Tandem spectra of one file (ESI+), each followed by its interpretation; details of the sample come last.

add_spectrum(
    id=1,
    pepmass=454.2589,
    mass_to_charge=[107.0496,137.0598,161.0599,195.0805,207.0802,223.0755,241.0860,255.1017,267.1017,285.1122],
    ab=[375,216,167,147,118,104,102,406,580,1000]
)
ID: Tentative composition C27H36NO5+. Collision energy 27.5.
Peak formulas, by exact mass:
- 285.1122: C17H17O4+
- 267.1017: C17H15O3+
- 255.1017: C16H15O3+
- 241.0860: C15H13O3+
- 223.0755: C15H11O2+
- 207.0802: C15H11O+
- 195.0805: C14H11O+
- 161.0599: C10H9O2+
- 137.0598: C8H9O2+
- 107.0496: C7H7O+

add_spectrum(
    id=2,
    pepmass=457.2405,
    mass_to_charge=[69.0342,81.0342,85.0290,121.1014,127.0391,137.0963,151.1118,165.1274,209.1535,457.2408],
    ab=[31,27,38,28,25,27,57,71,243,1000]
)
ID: By mass alone: 165.1274 C11H17O+, 151.1118 C10H15O+, 137.0963 C9H13O+, 127.0391 C6H7O3+, 121.1014 C9H13+, 85.0290 C4H5O2+, 81.0342 C5H5O+, 69.0342 C4H5O+. Tentative formulas, best first: C21H38NaO9+ (96% of fragment height). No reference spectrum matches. Collision energy 27.5.

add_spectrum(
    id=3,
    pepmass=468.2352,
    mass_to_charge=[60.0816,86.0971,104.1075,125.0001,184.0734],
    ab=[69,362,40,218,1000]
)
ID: A weak lead: LPC 12:2;O2, C20H38NO9P, [M+H]+. Collision energy 27.5.
Peak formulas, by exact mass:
- 184.0734: C5H15NO4P+
- 125.0001: C2H6O4P+
- 104.1075: C5H14NO+
- 86.0971: C5H12N+
- 60.0816: C3H10N+

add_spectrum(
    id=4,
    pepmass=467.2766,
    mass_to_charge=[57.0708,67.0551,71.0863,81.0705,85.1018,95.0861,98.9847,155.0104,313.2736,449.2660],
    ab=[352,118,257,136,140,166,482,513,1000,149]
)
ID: Tentative composition C22H44O8P+. Likely class: Glycerophospholipids. Collision energy 27.5.
Peak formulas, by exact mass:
- 313.2736: C19H37O3+
- 155.0104: C3H8O5P+
- 98.9847: H4O4P+
- 95.0861: C7H11+
- 85.1018: C6H13+
- 81.0705: C6H9+
- 71.0863: C5H11+
- 67.0551: C5H7+
- 57.0708: C4H9+

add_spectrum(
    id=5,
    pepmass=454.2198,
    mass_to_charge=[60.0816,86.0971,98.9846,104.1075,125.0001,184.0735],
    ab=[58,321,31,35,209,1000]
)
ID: A weak lead: LPC 11:2;O2, C19H36NO9P, [M+H]+. Collision energy 27.5.
Peak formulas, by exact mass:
- 184.0735: C5H15NO4P+
- 125.0001: C2H6O4P+
- 86.0971: C5H12N+
- 60.0816: C3H10N+

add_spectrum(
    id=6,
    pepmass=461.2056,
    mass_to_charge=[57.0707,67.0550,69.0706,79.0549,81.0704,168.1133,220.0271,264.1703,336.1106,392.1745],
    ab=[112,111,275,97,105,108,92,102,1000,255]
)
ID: By mass alone: 168.1133 C8H14N3O+, 81.0704 C6H9+, 79.0549 C6H7+, 69.0706 C5H9+. No confident formula. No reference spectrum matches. Collision energy 27.5.

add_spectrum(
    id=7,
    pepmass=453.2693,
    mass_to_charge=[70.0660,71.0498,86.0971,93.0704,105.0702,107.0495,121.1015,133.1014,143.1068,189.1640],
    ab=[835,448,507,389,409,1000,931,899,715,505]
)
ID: By mass alone: 143.1068 C8H15O2+, 133.1014 C10H13+, 121.1015 C9H13+, 107.0495 C7H7O+, 105.0702 C8H9+, 93.0704 C7H9+, 86.0971 C5H12N+, 71.0498 C4H7O+. No confident formula. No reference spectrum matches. Collision energy 27.5.

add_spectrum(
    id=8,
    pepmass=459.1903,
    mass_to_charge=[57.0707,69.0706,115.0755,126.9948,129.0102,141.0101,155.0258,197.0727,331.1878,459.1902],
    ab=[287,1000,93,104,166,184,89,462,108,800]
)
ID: By mass alone: 115.0755 C6H11O2+. No confident formula. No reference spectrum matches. Collision energy 27.5.

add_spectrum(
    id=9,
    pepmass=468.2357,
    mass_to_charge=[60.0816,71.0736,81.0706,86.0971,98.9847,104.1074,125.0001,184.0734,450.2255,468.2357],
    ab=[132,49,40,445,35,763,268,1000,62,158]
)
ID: A weak lead: LPC 12:2;O2, C20H38NO9P, [M+H]+. Collision energy 27.5.
Peak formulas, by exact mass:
- 468.2357: precursor
- 450.2255: C20H37NO8P+ loss of H2O
- 184.0734: C5H15NO4P+
- 125.0001: C2H6O4P+
- 104.1074: C5H14NO+
- 86.0971: C5H12N+
- 81.0706: C6H9+
- 60.0816: C3H10N+

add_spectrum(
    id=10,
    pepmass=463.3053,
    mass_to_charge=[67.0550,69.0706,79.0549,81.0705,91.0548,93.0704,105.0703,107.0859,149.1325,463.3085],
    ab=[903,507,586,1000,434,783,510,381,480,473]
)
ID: By mass alone: 149.1325 C11H17+, 107.0859 C8H11+, 105.0703 C8H9+, 93.0704 C7H9+, 91.0548 C7H7+, 81.0705 C6H9+, 79.0549 C6H7+. No confident formula. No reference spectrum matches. Collision energy 27.5.

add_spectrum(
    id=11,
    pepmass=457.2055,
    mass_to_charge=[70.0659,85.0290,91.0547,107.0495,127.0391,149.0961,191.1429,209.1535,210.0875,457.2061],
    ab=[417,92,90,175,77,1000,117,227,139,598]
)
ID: By mass alone: 149.0961 C10H13O+, 127.0391 C6H7O3+, 107.0495 C7H7O+, 91.0547 C7H7+, 85.0290 C4H5O2+. No confident formula. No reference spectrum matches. Collision energy 27.5.

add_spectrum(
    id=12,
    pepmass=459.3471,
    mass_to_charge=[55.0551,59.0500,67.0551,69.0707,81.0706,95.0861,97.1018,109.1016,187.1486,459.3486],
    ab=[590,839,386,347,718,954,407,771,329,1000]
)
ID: By mass alone: 109.1016 C8H13+, 97.1018 C7H13+, 95.0861 C7H11+, 81.0706 C6H9+. No confident formula. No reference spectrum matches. Collision energy 27.5.

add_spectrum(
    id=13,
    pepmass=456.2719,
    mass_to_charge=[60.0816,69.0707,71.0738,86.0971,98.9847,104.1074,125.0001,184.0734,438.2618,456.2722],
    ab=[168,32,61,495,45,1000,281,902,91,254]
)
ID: A weak lead: LPC 12:0;O, C20H42NO8P, [M+H]+. Collision energy 27.5.
Peak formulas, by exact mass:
- 456.2722: precursor
- 438.2618: C20H41NO7P+ loss of H2O
- 184.0734: C5H15NO4P+
- 125.0001: C2H6O4P+
- 104.1074: C5H14NO+
- 98.9847: H4O4P+
- 86.0971: C5H12N+
- 60.0816: C3H10N+

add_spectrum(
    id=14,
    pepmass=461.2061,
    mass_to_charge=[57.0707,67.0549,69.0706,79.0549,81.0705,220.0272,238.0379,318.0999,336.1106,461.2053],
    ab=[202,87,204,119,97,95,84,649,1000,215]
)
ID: By mass alone: 81.0705 C6H9+, 79.0549 C6H7+, 67.0549 C5H7+. Tentative formulas, best first: C27H29N2O5+ (66% of fragment height). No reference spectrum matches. Collision energy 27.5.

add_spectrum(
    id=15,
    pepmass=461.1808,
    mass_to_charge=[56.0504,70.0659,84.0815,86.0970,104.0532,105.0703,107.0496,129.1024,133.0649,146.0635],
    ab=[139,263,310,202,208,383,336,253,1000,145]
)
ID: By mass alone: 129.1024 C6H13N2O+, 107.0496 C7H7O+, 105.0703 C8H9+, 86.0970 C5H12N+, 84.0815 C5H10N+. Tentative formulas, best first: C17H29N6O7S+ (75% of fragment height). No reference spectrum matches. Collision energy 27.5.

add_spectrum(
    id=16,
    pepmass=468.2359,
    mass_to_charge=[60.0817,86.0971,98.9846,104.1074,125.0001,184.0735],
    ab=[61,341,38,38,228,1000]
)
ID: A weak lead: LPC 12:2;O2, C20H38NO9P, [M+H]+. Collision energy 27.5.
Peak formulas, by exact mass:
- 184.0735: C5H15NO4P+
- 125.0001: C2H6O4P+
- 86.0971: C5H12N+
- 60.0817: C3H10N+

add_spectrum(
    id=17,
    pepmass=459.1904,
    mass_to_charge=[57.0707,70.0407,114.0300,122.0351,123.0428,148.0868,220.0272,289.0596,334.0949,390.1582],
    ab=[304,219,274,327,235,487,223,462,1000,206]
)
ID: By mass alone: 122.0351 C5H4N3O+. No confident formula. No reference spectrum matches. Collision energy 27.5.

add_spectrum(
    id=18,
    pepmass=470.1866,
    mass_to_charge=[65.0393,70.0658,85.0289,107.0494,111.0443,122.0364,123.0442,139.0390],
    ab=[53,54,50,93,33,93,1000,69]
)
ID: By mass alone: 139.0390 C7H7O3+, 123.0442 C7H7O2+, 107.0494 C7H7O+, 70.0658 C4H8N+. No confident formula. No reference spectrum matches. Collision energy 27.5.

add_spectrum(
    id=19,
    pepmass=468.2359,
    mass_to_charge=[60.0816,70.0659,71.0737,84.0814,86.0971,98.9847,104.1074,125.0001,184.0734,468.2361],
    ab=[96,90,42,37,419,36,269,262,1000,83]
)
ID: A weak lead: LPC 12:2;O2, C20H38NO9P, [M+H]+. Collision energy 27.5.
Peak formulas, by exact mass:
- 468.2361: precursor
- 184.0734: C5H15NO4P+
- 125.0001: C2H6O4P+
- 104.1074: C5H14NO+
- 86.0971: C5H12N+
- 70.0659: C4H8N+
- 60.0816: C3H10N+

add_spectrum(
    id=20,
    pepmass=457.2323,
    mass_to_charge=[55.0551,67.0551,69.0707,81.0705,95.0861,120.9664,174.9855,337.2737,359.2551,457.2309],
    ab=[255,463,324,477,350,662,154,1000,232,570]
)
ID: By mass alone: 95.0861 C7H11+, 81.0705 C6H9+. No confident formula. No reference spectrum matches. Collision energy 27.5.

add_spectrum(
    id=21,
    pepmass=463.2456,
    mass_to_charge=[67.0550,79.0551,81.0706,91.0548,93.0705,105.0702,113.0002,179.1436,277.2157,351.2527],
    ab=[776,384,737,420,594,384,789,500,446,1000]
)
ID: By mass alone: 105.0702 C8H9+, 93.0705 C7H9+, 91.0548 C7H7+, 81.0706 C6H9+. No confident formula. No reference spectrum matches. Collision energy 27.5.

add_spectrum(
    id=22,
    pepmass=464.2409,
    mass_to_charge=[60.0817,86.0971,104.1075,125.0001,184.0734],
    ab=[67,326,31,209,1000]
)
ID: Tentative formulas, best first: C21H39NO8P+ (82% of fragment height); C26H35NNaO5+ (82% of fragment height). Top candidate: [M+H]+ of C21H38NO8P. Assuming C21H39NO8P+: peaks explained: 184.0734 C5H15NO4P+, 125.0001 C2H6O4P+, 86.0971 C5H12N+, 60.0817 C3H10N+. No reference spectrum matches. Collision energy 27.5.

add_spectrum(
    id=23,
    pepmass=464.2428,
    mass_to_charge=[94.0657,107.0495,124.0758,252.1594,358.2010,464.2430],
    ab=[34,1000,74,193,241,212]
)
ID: Tentative composition C28H34NO5+. Collision energy 27.5.
Peak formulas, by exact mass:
- 464.2430: precursor
- 252.1594: C14H22NO3+
- 124.0758: C7H10NO+
- 107.0495: C7H7O+

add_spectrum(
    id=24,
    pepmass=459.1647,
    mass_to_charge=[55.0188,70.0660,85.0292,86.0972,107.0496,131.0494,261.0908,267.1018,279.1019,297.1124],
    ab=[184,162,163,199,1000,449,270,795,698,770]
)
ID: Precursor loses C6H10O5 to 297.1124, C6H12O6 to 279.1019. By mass alone: 107.0496 C7H7O+, 86.0972 C5H12N+, 85.0292 C4H5O2+. No confident formula. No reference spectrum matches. Collision energy 27.5.

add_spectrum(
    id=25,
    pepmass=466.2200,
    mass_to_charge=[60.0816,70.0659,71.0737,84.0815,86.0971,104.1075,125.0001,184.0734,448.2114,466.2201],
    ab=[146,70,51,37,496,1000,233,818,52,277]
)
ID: Tentative composition C20H37NO9P+. Collision energy 27.5.
Peak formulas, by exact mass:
- 466.2201: precursor
- 448.2114: C20H35NO8P+ loss of H2O
- 184.0734: C5H15NO4P+
- 125.0001: C2H6O4P+
- 104.1075: C5H14NO+
- 86.0971: C5H12N+
- 70.0659: C4H8N+
- 60.0816: C3H10N+

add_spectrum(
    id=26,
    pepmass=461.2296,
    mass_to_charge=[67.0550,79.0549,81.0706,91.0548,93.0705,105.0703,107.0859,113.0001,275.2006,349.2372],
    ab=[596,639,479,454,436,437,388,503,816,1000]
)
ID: Tentative formulas, best first: C22H38O8P+ (85% of fragment height); C27H34NaO5+ (85% of fragment height). Top candidate: [M+H]+ of C22H37O8P. Assuming C22H38O8P+: peaks explained: 349.2372 C21H33O4+, 275.2006 C18H27O2+, 113.0001 CH6O4P+, 107.0859 C8H11+, 105.0703 C8H9+, 93.0705 C7H9+, 91.0548 C7H7+, 81.0706 C6H9+, 79.0549 C6H7+, 67.0550 C5H7+. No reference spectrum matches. Collision energy 27.5.

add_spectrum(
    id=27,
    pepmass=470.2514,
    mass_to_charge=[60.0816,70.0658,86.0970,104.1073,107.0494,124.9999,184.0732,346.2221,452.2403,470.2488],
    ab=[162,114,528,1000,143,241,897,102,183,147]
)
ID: A weak lead: LPC 12:1;O2, C20H40NO9P, [M+H]+. Collision energy 27.5.
Peak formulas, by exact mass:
- 470.2488: precursor
- 184.0732: C5H15NO4P+
- 124.9999: C2H6O4P+
- 107.0494: C7H7O+
- 104.1073: C5H14NO+
- 86.0970: C5H12N+
- 70.0658: C4H8N+
- 60.0816: C3H10N+

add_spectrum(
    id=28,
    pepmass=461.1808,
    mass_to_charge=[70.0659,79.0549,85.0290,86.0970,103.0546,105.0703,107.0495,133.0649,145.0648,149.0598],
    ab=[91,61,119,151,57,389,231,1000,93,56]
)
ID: By mass alone: 145.0648 C10H9O+, 107.0495 C7H7O+, 105.0703 C8H9+, 103.0546 C8H7+, 86.0970 C5H12N+, 85.0290 C4H5O2+, 79.0549 C6H7+. No confident formula. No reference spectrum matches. Collision energy 27.5.

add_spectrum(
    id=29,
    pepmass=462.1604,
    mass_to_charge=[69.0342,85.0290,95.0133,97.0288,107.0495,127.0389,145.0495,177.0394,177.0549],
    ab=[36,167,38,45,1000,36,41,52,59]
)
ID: Tentative composition C19H28NO12+. Collision energy 27.5.
Peak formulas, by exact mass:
- 177.0549: C10H9O3+
- 177.0394: C6H9O6+
- 145.0495: C6H9O4+
- 107.0495: C7H7O+
- 97.0288: C5H5O2+
- 85.0290: C4H5O2+

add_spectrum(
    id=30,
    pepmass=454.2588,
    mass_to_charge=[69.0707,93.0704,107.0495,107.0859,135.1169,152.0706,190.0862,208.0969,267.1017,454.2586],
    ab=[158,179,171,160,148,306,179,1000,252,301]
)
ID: Tentative composition C27H36NO5+. Collision energy 27.5.
Peak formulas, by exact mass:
- 454.2586: precursor
- 267.1017: C17H15O3+
- 208.0969: C11H14NO3+
- 190.0862: C11H12NO2+
- 152.0706: C8H10NO2+
- 135.1169: C10H15+
- 107.0859: C8H11+
- 107.0495: C7H7O+
- 93.0704: C7H9+
- 69.0707: C5H9+

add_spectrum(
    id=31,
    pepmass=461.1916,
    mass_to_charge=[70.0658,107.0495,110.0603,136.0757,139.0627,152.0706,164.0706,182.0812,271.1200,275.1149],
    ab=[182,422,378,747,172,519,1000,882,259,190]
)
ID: Tentative composition C23H29N2O8+. Collision energy 27.5.
Peak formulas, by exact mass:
- 182.0812: C9H12NO3+
- 164.0706: C9H10NO2+
- 152.0706: C8H10NO2+
- 139.0627: C7H9NO2+•
- 136.0757: C8H10NO+
- 110.0603: C6H8NO+
- 107.0495: C7H7O+
- 70.0658: C4H8N+
Possible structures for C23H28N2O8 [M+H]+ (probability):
- CC(C)(C)OC(=O)NC(Cc1ccc(O)c(O)c1)C(=O)NC(Cc1ccc(O)cc1)C(=O)O (0.21)
- not listed (0.79)

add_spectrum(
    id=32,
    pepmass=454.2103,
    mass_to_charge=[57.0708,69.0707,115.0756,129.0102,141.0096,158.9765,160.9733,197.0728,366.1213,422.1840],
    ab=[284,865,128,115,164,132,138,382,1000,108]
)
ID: By mass alone: 115.0756 C6H11O2+. No confident formula. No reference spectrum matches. Collision energy 27.5.

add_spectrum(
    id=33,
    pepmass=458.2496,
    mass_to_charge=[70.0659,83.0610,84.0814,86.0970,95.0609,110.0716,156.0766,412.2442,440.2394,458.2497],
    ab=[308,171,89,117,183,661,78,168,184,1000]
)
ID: Tentative composition C21H36N3O8+. Collision energy 27.5.
Peak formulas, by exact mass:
- 458.2497: precursor
- 440.2394: C21H34N3O7+ loss of H2O
- 412.2442: C20H34N3O6+ loss of CH2O2
- 156.0766: C6H10N3O2+
- 110.0716: C5H8N3+
- 95.0609: C5H7N2+
- 86.0970: C5H12N+
- 84.0814: C5H10N+
- 83.0610: C4H7N2+
- 70.0659: C4H8N+

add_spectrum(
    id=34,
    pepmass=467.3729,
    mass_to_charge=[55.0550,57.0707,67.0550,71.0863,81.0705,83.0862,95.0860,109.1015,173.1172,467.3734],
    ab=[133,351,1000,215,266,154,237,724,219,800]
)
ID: Tentative composition C28H51O5+. Collision energy 27.5.
Peak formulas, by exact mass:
- 467.3734: precursor
- 173.1172: C9H17O3+
- 109.1015: C8H13+
- 95.0860: C7H11+
- 83.0862: C6H11+
- 81.0705: C6H9+
- 71.0863: C5H11+
- 67.0550: C5H7+
- 57.0707: C4H9+
- 55.0550: C4H7+

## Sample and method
Organism listed for the study: Cucurbita moschata
Acquired on: Q Exactive
Title: Reference metabolome of Cucurbita moschata, several tissues, redundant spectra removed
